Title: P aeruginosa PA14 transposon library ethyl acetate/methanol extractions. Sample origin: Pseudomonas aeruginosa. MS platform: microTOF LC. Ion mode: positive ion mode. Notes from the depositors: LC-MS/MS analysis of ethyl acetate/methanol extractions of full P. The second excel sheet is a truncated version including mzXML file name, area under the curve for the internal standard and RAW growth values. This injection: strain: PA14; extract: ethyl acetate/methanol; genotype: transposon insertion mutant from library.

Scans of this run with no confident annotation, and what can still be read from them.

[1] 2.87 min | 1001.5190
230.1162 / 100, 337.2254 / 92, 594.3255 / 60, 365.2209 / 59, 183.1487 / 48 "C10H19N2O+", 155.0847 / 31 "C12H11+", 229.1504 / 30, 595.3312 / 28, 252.1358 / 27, 1001.5080 / 24 "C50H69N10O12+ precursor", 261.1263 / 23, 772.4017 / 22, 233.1302 / 18, 120.0817 / 13 "C8H10N+", 338.2278 / 13, 505.2443 / 13, 408.1944 / 12, 366.2179 / 11, 484.2963 / 11, 512.2872 / 11, 531.3019 / 11, 744.4143 / 10
Interpretation: Tentatively CCC(C)C(NC(=O)C1CCCN1C(=O)CNC(=O)C1CCCN1C(=O)C(Cc1ccccc1)NC(=O)C1CCCN1C(=O)C(N)Cc1ccc(O)cc1)C(=O)N1CCCC1C(=O)NC(CC(N)=O)C(=O)O or a related isomer (C50H68N10O12, [M+H]+).
Structure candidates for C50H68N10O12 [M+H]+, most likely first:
  CCC(C)C(NC(=O)C1CCCN1C(=O)CNC(=O)C1CCCN1C(=O)C(Cc1ccccc1)NC(=O)C1CCCN1C(=O)C(N)Cc1ccc(O)cc1)C(=O)N1CCCC1C(=O)NC(CC(N)=O)C(=O)O (0.30)
  something else (0.70)

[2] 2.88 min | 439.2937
183.1496 / 100 "C10H19N2O+", 211.1449 / 84 "C11H19N2O2+", 229.1523 / 34 "C11H21N2O3+", 326.2083 / 16, 195.1126 / 10 "C10H15N2O2+", 244.1617 / 10, 327.2127 / 10 "C18H31O5+", 70.0673 / 9, 337.6516 / 8, 154.1543 / 8, 175.1300 / 8, 396.1108 / 8, 407.1860 / 8, 129.1087 / 7, 230.1705 / 7, 355.1727 / 7, 98.0569 / 6, 197.0673 / 6 "C7H9N4O3+", 168.0583 / 6, 197.1300 / 6 "C10H17N2O2+", 226.1556 / 6 "C11H20N3O2+", 285.0830 / 6
Interpretation: C22H39N4O5+; most likely C22H38N4O5 as [M+H]+. No structure assigned. Class: Polypeptides. A better scan would help confirm this.
Structure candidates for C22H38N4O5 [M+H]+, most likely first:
  CCC(C)C(N)C(=O)N1CCCC1C(=O)NC(CC(C)C)C(=O)N1CCCC1C(=O)O (in silico) (0.06)
  CC(C)CC(N)C(=O)N1CCCC1C(=O)NC(CC(C)C)C(=O)N1CCCC1C(=O)O (in silico) (0.06)
  CCC(C)C(NC(=O)C1CCCN1C(=O)C(N)CC(C)C)C(=O)N1CCCC1C(=O)O (in silico) (0.04)
  something else (0.84)

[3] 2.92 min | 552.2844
229.1569 / 100, 183.1532 / 49, 211.1460 / 44, 552.2805 / 31 "C27H39N5NaO6+ precursor", 439.1953 / 24, 392.1747 / 22, 230.1595 / 18, 324.2398 / 18, 332.1454 / 17, 421.2865 / 16 "C25H38N2NaO2+", 440.1962 / 16, 441.2065 / 15, 155.0930 / 15 "C6H11N4O+", 377.9909 / 14, 393.1725 / 13, 506.6641 / 13, 514.7739 / 13, 342.3288 / 13, 394.1993 / 12, 129.0868 / 12, 223.1840 / 12, 237.1167 / 12 "C7H17N4O5+"
Interpretation: Best ion formula, uncertain: C27H39N5NaO6+. This ion alone may not settle the call.

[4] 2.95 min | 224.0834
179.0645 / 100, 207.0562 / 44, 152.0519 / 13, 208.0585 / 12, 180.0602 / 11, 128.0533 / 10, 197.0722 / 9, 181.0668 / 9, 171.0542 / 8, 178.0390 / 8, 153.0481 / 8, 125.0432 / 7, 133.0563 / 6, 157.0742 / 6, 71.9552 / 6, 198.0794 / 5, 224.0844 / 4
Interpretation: Best ion formula, uncertain: C13H10N3O+. A better scan would help confirm this. Some main peaks are unassigned, so the spectrum may be mixed.

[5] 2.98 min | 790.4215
383.2304 / 100, 229.1563 / 73, 286.1766 / 33, 530.2949 / 27, 261.1241 / 26 "C14H17N2O3+", 790.4120 / 24 "C41H56N7O9+ precursor", 233.1327 / 22 "C18H17+", 384.2288 / 21, 155.0822 / 14 "C7H11N2O2+", 136.0788 / 14, 120.0843 / 13, 408.1861 / 13, 505.2480 / 10, 337.2246 / 9, 217.1371 / 8, 230.1602 / 7, 409.1907 / 7, 270.1434 / 7, 252.1390 / 7, 531.2974 / 7, 365.2193 / 6, 385.2130 / 6
Interpretation: C41H56N7O9+; most likely C41H55N7O9 as [M+H]+. No structure assigned. A better scan would help confirm this.
Structure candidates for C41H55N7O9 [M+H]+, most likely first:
  CCC(C)C(NC(=O)C1CCCN1C(=O)CNC(=O)C1CCCN1C(=O)C(Cc1ccccc1)NC(=O)C1CCCN1C(=O)C(N)Cc1ccc(O)cc1)C(=O)O (0.38)
  something else (0.62)

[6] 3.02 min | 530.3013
229.1561 / 100, 155.0813 / 32 "C7H11N2O2+", 70.0647 / 15 "C4H8N+", 127.0866 / 11 "C6H11N2O+", 183.1440 / 11, 217.1312 / 9, 86.1001 / 8, 230.1559 / 8 "C15H20NO+", 284.1413 / 8, 263.1364 / 8, 358.1524 / 8 "C17H20N5O4+", 391.6823 / 8, 473.2722 / 7 "C25H37N4O5+ (loss of C2H3NO)", 440.1358 / 7, 184.1158 / 6, 213.1019 / 6 "C13H13N2O+", 227.0667 / 6 "C9H11N2O5+", 185.0847 / 6, 399.3515 / 6, 156.0831 / 5, 250.1386 / 5 "C9H20N3O5+", 257.1838 / 5 "C13H25N2O3+"
Interpretation: Tentatively CCC(C)C(NC(=O)C1CCCN1C(=O)CNC(=O)C1CCCN1C(=O)C(N)Cc1ccccc1)C(=O)O or a related isomer (C27H39N5O6, [M+H]+). Class: Polypeptides. A better scan would help confirm this.
Structure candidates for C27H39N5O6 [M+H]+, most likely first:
  CCC(C)C(NC(=O)C1CCCN1C(=O)CNC(=O)C1CCCN1C(=O)C(N)Cc1ccccc1)C(=O)O (0.29)
  CC(C)CC(NC(=O)C1CCCN1C(=O)CNC(=O)C1CCCN1C(=O)C(N)Cc1ccccc1)C(=O)O (in silico) (0.07)
  CCC(C)C(NC(=O)C1CCCN1C(=O)C(Cc1ccccc1)NC(=O)C1CCCN1C(=O)CN)C(=O)O (0.03)
  something else (0.61)

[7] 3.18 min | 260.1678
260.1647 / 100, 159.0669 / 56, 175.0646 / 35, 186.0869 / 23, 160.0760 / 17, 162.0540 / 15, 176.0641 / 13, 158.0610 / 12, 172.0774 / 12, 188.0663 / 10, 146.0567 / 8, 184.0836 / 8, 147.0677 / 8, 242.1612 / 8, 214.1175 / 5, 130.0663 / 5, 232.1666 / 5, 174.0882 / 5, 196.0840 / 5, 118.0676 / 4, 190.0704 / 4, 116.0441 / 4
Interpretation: Reads as calcium adduct ion (CaC15H26N+).

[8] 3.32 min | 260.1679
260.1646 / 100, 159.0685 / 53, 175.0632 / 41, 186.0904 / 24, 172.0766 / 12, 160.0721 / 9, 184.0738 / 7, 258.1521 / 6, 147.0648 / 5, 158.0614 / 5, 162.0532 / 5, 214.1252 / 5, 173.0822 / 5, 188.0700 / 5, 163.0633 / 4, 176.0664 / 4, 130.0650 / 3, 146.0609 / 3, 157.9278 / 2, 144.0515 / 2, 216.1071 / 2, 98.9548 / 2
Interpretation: Reads as calcium adduct ion (CaC15H26N+).

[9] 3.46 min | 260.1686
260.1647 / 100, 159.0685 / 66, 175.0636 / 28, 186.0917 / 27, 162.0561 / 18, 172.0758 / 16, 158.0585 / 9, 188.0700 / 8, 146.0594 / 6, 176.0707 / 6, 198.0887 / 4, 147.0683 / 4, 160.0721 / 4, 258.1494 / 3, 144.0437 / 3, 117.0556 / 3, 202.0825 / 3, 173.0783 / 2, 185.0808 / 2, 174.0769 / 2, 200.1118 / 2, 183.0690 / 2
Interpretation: Reads as calcium adduct ion (CaC15H26N+).

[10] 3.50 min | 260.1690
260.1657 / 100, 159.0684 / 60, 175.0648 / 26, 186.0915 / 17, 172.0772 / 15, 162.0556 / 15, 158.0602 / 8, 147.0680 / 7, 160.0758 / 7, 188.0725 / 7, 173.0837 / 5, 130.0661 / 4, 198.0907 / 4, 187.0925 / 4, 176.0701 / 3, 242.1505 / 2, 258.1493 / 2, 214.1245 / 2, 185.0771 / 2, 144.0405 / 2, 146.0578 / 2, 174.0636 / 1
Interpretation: Reads as calcium adduct ion (CaC15H26N+).

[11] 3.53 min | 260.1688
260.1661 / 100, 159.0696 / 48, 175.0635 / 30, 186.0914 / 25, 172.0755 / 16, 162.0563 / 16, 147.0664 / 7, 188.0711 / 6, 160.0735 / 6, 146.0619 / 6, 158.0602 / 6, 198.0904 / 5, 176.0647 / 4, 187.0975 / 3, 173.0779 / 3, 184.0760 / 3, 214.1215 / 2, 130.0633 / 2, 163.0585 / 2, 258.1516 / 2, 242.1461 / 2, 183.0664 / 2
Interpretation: Reads as calcium adduct ion (CaC15H26N+).

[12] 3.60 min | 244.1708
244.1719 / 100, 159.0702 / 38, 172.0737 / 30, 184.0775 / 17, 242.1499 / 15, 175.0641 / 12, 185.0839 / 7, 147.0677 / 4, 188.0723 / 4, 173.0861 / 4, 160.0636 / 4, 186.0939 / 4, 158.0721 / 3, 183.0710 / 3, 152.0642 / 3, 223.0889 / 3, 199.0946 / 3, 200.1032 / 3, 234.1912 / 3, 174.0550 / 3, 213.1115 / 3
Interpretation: HHQ, CCCCCCCc1cc(=O)c2ccccc2[nH]1; C16H21NO, [M+H]+. No standard was run.

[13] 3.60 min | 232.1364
232.1330 / 100 "C14H18NO2+ precursor", 175.0644 / 86, 146.0618 / 32 "C9H8NO+ (loss of C5H10O)", 147.0654 / 14, 230.1585 / 10, 176.0759 / 8, 159.0642 / 7, 133.0565 / 6, 116.0510 / 6 "C8H6N+", 177.1516 / 6, 144.0456 / 5 "C9H6NO+ (loss of C5H12O)", 163.0555 / 5
Interpretation: C14H18NO2+; most likely C14H17NO2 as [M+H]+. No structure assigned. Class: Quinolines and derivatives.
Structure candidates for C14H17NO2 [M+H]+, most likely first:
  3-hydroxy-2-pentyl-1H-quinolin-4-one, CCCCCc1nc2ccccc2c(O)c1O (in silico) (0.14)
  something else (0.86)

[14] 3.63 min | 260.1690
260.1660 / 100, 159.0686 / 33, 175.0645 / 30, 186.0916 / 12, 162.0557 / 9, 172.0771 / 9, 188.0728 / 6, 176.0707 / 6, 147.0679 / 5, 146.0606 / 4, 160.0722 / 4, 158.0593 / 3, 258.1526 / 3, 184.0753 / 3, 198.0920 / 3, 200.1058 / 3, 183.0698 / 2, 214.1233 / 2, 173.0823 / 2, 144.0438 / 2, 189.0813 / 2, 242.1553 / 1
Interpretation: Reads as calcium adduct ion (CaC15H26N+).

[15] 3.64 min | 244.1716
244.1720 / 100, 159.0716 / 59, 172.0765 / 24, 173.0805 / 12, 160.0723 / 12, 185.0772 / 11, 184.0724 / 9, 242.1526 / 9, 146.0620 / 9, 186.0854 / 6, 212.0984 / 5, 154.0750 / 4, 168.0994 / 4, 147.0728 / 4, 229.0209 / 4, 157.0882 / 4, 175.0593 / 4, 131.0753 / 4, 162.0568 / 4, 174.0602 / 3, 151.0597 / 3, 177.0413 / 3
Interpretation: Best ion formula, uncertain: C16H22NO+. A better scan would help confirm this.

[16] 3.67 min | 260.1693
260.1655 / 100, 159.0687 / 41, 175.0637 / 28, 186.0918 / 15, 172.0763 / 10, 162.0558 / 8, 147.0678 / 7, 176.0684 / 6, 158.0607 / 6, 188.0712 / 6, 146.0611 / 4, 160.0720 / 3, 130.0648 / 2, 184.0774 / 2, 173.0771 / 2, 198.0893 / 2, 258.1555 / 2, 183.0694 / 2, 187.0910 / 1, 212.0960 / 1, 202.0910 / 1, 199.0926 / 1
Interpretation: Reads as calcium adduct ion (CaC15H26N+).

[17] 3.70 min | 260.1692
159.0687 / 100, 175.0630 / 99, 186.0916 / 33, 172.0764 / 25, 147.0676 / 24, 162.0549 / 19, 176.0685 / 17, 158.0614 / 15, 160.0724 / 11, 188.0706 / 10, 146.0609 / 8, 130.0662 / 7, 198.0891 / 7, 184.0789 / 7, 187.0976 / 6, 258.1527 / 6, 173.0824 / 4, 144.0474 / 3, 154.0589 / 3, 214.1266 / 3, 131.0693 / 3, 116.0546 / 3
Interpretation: Reads as calcium adduct ion (CaC15H26N+).

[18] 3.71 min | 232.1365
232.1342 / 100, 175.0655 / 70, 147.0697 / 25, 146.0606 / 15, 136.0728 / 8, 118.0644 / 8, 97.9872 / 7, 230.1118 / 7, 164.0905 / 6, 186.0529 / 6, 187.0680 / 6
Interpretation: Best ion formula, uncertain: C14H18NO2+. A better scan would help confirm this.

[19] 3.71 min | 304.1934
286.1807 / 100 "C18H24NO2+ (loss of H2O)", 159.0688 / 33, 304.1955 / 25, 287.1827 / 22, 172.0716 / 19, 198.0934 / 17, 302.1654 / 15, 175.0666 / 14, 203.0297 / 13, 288.1901 / 12, 158.0690 / 10, 214.1638 / 10, 226.1167 / 9, 261.0054 / 9, 160.0738 / 9, 184.0810 / 8, 188.0701 / 8 "C11H10NO2+", 174.0683 / 8, 202.1004 / 7, 214.0892 / 7, 257.1734 / 7, 223.0980 / 7
Interpretation: Best ion formula, uncertain: C18H26NO3+.

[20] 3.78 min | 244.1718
244.1706 / 100 "C16H22NO+ precursor", 159.0694 / 83, 160.0719 / 19, 172.0765 / 19 "C11H10NO+ (loss of C5H12)", 185.0833 / 11, 173.0786 / 10, 242.1618 / 8, 175.0635 / 7, 184.0789 / 6, 200.0990 / 4, 158.0645 / 4, 146.0598 / 3 "C9H8NO+ (loss of C7H14)", 115.0506 / 3, 227.1051 / 3, 186.0592 / 3, 164.0416 / 3, 130.0670 / 3, 132.0436 / 3, 120.0465 / 2, 174.0987 / 2, 201.0688 / 2, 168.0745 / 2
Interpretation: C16H22NO+; most likely C16H21NO as [M+H]+. No structure assigned. Class: Quinolines and derivatives.
Structure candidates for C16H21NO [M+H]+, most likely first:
  HHQ, CCCCCCCc1cc(=O)c2ccccc2[nH]1 (0.13)
  2-(5-methylhexyl)-1H-quinolin-4-one, CC(C)CCCCc1cc(=O)c2ccccc2[nH]1 (0.05)
  something else (0.82)

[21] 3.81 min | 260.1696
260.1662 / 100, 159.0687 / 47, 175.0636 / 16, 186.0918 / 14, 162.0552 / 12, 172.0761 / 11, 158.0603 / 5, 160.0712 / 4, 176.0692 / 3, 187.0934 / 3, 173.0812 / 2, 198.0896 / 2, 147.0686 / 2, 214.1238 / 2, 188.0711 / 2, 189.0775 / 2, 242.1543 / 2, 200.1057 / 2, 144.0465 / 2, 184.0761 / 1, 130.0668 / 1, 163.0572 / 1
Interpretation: Reads as calcium adduct ion (CaC15H26N+).

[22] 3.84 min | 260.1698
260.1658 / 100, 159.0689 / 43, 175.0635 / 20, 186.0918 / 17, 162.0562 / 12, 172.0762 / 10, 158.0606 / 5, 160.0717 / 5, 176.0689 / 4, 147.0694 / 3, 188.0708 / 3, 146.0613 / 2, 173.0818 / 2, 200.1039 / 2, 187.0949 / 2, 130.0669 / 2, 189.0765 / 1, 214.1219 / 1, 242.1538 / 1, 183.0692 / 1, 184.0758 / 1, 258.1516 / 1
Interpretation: Reads as calcium adduct ion (CaC15H26N+).
